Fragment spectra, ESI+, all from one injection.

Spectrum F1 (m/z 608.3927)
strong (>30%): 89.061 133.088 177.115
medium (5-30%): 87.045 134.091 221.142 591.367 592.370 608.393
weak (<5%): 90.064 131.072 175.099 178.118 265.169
Likely HO-PEG13-OH, OCCOCCOCCOCCOCCOCCOCCOCCOCCOCCOCCOCCOCCO (C26H54O14, [M+NH4]+). Likely class: Organooxygen compounds. Observed at 3.3 min.
Structure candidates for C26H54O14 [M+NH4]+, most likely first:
HO-PEG13-OH, OCCOCCOCCOCCOCCOCCOCCOCCOCCOCCOCCOCCOCCO: 0.86
something else: 0.14
Peak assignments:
87.045 C4H7O2+
89.061 C4H9O2+ from *CCOCCO
131.072 C6H11O3+
133.088 C6H13O3+ from *CCOCCOCCO
175.099 C8H15O4+
177.115 C8H17O4+ from *CCOCCOCCOCCO
221.142 C10H21O5+ from *CCOCCOCCOCCOCCO
265.169 C12H25O6+ from *CCOCCOCCOCCOCCOCCO
591.367 C26H55O14+
608.393 C26H58NO14+ (precursor)

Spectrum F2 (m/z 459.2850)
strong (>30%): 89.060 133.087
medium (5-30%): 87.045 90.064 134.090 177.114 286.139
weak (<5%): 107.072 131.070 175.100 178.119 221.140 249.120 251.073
Likely decaethylene glycol, OCCOCCOCCOCCOCCOCCOCCOCCOCCOCCO (C20H42O11, [M+H]+). Likely class: Organooxygen compounds. Observed at 3.1 min.
Structure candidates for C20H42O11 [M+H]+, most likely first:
decaethylene glycol, OCCOCCOCCOCCOCCOCCOCCOCCOCCOCCO: 0.89
something else: 0.11
Peak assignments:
87.045 C4H7O2+
89.060 C4H9O2+ from *CCOCCO
133.087 C6H13O3+ from *CCOCCOCCO
177.114 C8H17O4+ from *CCOCCOCCOCCO

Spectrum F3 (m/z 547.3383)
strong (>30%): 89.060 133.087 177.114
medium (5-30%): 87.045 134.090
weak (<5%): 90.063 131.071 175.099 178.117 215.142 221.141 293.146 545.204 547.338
Tentatively dodecaethylene glycol, OCCOCCOCCOCCOCCOCCOCCOCCOCCOCCOCCOCCO (C24H50O13, [M+H]+). Likely class: Organooxygen compounds. Observed at 3.3 min.
Structure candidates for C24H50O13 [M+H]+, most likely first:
dodecaethylene glycol, OCCOCCOCCOCCOCCOCCOCCOCCOCCOCCOCCOCCO: 0.69
something else: 0.31
Peak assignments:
87.045 C4H7O2+
89.060 C4H9O2+
131.071 C6H11O3+
133.087 C6H13O3+
177.114 C8H17O4+
547.338 C24H51O13+ (precursor)

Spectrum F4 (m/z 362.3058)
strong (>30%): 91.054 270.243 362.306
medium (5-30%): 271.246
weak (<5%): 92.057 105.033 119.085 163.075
[M]+ of C23H40NO2; a weak lead is C[N+](C)(CCCCCCCCCCCCCC(=O)O)Cc1ccccc1 or something close to it. Observed at 5.2 min.
Structure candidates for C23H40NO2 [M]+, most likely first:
C[N+](C)(CCCCCCCCCCCCCC(=O)O)Cc1ccccc1: 0.60
Benzyl-(1-ethoxycarbonyl-undecyl)-dimethyl-ammonium, CCCCCCCCCCC(C(=O)OCC)[N+](C)(C)Cc1ccccc1: 0.03
something else: 0.37
Peak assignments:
91.054 C7H7+
105.033 C7H5O+
163.075 C10H11O2+
270.243 C16H32NO2+
362.306 C23H40NO2+ (precursor)

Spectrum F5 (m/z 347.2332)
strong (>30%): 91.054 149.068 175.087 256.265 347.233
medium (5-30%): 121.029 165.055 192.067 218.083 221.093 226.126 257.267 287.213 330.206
Ion C20H31N2O3+, likely [M+H]+ of C20H30N2O3; structure open. Observed at 5.2 min.
Peak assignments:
91.054 C7H7+
121.029 C7H5O2+
165.055 C9H9O3+
175.087 C10H11N2O+
192.067 C10H10NO3+
218.083 C12H12NO3+
221.093 C11H13N2O3+
287.213 C18H27N2O+
330.206 C20H28NO3+
347.233 C20H31N2O3+ (precursor)

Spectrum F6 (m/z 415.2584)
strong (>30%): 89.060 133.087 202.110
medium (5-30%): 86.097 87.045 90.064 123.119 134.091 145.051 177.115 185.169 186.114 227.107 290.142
Likely Nonaethylene glycol, OCCOCCOCCOCCOCCOCCOCCOCCOCCO (C18H38O10, [M+H]+). Observed at 3.0 min.
Structure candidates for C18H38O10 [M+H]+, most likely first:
Nonaethylene glycol, OCCOCCOCCOCCOCCOCCOCCOCCOCCO: 0.77
something else: 0.23
Peak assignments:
87.045 C4H7O2+
89.060 C4H9O2+ from *CCOCCO
123.119 C9H15+
133.087 C6H13O3+ from *CCOCCOCCO
145.051 C6H9O4+
177.115 C8H17O4+ from *CCOCCOCCOCCO
227.107 C15H15O2+

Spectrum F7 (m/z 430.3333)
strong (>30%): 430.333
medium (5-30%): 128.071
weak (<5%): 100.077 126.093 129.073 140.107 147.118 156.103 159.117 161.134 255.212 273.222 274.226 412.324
Ion C27H44NO3+, likely [M+H]+ of C27H43NO3; structure open. Observed at 4.0 min.
Peak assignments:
100.077 C5H10NO+
128.071 C6H10NO2+
140.107 C8H14NO+
147.118 C11H15+
156.103 C8H14NO2+
159.117 C12H15+
161.134 C12H17+
255.212 C19H27+
273.222 C19H29O+
412.324 C27H42NO2+
430.333 C27H44NO3+ (precursor)

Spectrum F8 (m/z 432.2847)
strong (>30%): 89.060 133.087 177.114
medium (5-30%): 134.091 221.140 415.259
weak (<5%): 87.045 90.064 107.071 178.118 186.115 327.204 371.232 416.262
Likely Nonaethylene glycol, OCCOCCOCCOCCOCCOCCOCCOCCOCCO (C18H38O10, [M+NH4]+). Likely class: Organooxygen compounds. Observed at 2.9 min.
Structure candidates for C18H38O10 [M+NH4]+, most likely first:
Nonaethylene glycol, OCCOCCOCCOCCOCCOCCOCCOCCOCCO: 0.87
something else: 0.13
Peak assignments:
89.060 C4H9O2+ from *CCOCCO
133.087 C6H13O3+ from *CCOCCOCCO
177.114 C8H17O4+ from *CCOCCOCCOCCO
186.115 C9H16NO3+
221.140 C10H21O5+ from *CCOCCOCCOCCOCCO
415.259 C18H39O10+

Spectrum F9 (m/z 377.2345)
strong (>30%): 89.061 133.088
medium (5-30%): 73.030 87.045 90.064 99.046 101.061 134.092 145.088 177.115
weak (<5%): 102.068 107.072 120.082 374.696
Small ions: 89.061 C4H9O2+, 87.045 C4H7O2+, 73.030 C3H5O2+. Formula: undetermined. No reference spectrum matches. Observed at 3.4 min.

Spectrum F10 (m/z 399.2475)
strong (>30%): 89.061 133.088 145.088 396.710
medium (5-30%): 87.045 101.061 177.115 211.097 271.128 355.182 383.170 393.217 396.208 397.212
Small ions: 89.061 C4H9O2+, 87.045 C4H7O2+. Formula: undetermined. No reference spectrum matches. Observed at 3.5 min.

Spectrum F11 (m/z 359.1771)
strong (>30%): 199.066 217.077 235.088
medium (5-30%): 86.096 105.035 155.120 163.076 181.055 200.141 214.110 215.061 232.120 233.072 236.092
Small ions: 86.096 C5H12N+. Formula candidates: C15H27N4O4S+ 0.18; C20H24FN2O3+ 0.11. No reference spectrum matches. Observed at 3.0 min.

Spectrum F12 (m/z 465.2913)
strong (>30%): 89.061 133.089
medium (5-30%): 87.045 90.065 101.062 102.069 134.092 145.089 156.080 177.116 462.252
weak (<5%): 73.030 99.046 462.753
Small ions: 89.061 C4H9O2+, 87.045 C4H7O2+. Formula: undetermined. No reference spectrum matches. Observed at 3.7 min.

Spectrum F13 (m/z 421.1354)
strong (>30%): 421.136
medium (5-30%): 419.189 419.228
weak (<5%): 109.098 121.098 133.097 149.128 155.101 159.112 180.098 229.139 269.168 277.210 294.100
Small ions: 149.128 C6H17N2O2+, 133.097 C5H13N2O2+. Formula: undetermined. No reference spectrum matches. Observed at 4.4 min.

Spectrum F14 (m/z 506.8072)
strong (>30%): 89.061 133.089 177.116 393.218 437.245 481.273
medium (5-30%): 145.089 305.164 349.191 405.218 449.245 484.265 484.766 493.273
Small ions: 89.061 C4H9O2+. Formula: undetermined. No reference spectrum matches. Observed at 3.7 min.

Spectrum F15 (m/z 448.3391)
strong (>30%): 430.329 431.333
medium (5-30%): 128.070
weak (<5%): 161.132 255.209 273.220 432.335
Best ion formula, uncertain: C27H46NO4+. This scan alone may not settle the call. Observed at 4.1 min.

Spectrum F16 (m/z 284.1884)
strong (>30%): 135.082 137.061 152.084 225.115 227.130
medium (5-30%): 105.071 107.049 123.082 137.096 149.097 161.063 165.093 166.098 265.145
Precursor loses C3H9N to 225.115. Formula candidates: C15H26NO4+ 0.11. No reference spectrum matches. Observed at 3.1 min.

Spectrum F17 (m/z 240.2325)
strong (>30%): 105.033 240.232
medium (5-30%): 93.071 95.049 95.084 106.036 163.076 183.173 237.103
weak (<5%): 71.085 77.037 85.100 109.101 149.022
Best ion formula, uncertain: C15H30NO+. Observed at 5.2 min.

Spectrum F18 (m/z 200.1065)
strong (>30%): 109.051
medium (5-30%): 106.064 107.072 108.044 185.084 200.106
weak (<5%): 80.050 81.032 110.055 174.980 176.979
[M+H]+ of C13H13NO; a weak lead is 3-(4-methylanilino)phenol, Cc1ccc(Nc2cccc(O)c2)cc1 or something close to it. Likely class: Benzene and substituted derivatives. Observed at 5.1 min.
Peak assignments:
80.050 C5H6N+
108.044 C6H6NO+
200.106 C13H14NO+ (precursor)

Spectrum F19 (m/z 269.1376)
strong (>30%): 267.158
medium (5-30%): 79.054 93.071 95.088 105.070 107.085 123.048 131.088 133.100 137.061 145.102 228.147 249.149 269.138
Best ion formula, uncertain: C14H21O5+. This scan alone may not settle the call. Much of the strong signal is not assigned to this ion. Observed at 5.3 min.

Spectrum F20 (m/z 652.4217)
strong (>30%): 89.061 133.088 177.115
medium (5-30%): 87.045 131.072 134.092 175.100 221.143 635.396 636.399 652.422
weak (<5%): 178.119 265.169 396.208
Best ion formula, uncertain: C32H62NO12+. The call may need more than this one scan. Observed at 3.4 min.
Structure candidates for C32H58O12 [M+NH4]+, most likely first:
CC(C)(C)c1ccc(OCCOCCOCCOCCOCCOCCOCCOCCOCCOCCOCCO)cc1 (in silico): 0.10
something else: 0.90
Peak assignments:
87.045 C4H7O2+
89.061 C4H9O2+
131.072 C6H11O3+
133.088 C6H13O3+
175.100 C8H15O4+
177.115 C8H17O4+

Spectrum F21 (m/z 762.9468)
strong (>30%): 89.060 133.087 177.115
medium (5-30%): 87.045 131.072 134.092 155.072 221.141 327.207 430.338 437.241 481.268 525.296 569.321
Small ions: 89.060 C4H9O2+, 87.045 C4H7O2+. Formula: undetermined. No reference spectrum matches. Observed at 4.0 min.

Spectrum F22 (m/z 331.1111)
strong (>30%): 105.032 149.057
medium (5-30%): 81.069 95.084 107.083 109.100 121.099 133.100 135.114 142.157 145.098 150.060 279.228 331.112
Formula candidates: C11H20N2NaO8+ 0.14. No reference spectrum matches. Observed at 4.8 min.

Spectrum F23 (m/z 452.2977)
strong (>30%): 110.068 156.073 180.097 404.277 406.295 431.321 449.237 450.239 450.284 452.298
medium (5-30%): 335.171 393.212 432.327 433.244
Precursor loses CH2O2 to 406.295. Formula: undetermined. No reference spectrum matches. Observed at 4.4 min.

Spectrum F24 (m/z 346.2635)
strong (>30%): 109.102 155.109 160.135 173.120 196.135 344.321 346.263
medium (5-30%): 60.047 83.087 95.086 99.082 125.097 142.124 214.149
Ion C18H36NO5+, likely [M+H]+ of C18H35NO5; structure open. This scan alone may not settle the call. Observed at 4.0 min.
Peak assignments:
60.047 C2H6NO+
83.087 C6H11+
95.086 C7H11+
99.082 C6H11O+
109.102 C8H13+
125.097 C8H13O+
142.124 C8H16NO+
155.109 C9H15O2+
160.135 C8H18NO2+
173.120 C9H17O3+
346.263 C18H36NO5+ (precursor)

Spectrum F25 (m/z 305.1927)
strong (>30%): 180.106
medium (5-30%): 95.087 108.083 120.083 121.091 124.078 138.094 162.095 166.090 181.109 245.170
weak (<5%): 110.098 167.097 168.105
Small ions: 95.087 C7H11+. Formula: undetermined. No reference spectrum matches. Observed at 3.6 min.

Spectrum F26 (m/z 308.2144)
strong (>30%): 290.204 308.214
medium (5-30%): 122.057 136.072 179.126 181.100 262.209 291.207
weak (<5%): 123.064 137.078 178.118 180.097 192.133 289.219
Precursor loses H2O to 290.204, CH2O2 to 262.209. Formula: undetermined. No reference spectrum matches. Observed at 4.1 min.

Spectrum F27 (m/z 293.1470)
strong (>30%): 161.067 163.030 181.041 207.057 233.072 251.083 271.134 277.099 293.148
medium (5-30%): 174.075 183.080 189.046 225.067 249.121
Probably not a sample metabolite as such: calcium adduct ion, CaC15H25O3+. Observed at 3.3 min.

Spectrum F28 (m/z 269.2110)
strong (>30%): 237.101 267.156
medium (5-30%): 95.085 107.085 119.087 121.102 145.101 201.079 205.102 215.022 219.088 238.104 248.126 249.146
Formula: undetermined. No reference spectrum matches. Observed at 5.1 min.

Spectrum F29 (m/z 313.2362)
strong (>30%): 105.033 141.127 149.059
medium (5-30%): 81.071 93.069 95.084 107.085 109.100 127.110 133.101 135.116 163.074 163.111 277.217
The ion is C18H33O4+. This scan alone may not settle the call. Observed at 5.0 min.

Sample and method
Organism or sample type: Homo sapiens
Mass spectrometer: impact
Study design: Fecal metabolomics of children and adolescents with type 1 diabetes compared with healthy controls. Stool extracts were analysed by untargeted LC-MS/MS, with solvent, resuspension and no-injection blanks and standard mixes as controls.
Clinical group: type 1 diabetes
Material: feces
Method: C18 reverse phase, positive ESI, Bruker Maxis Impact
Extract: methanol-water (1:1)
Project: SEED Grants - - Fecal
Accession: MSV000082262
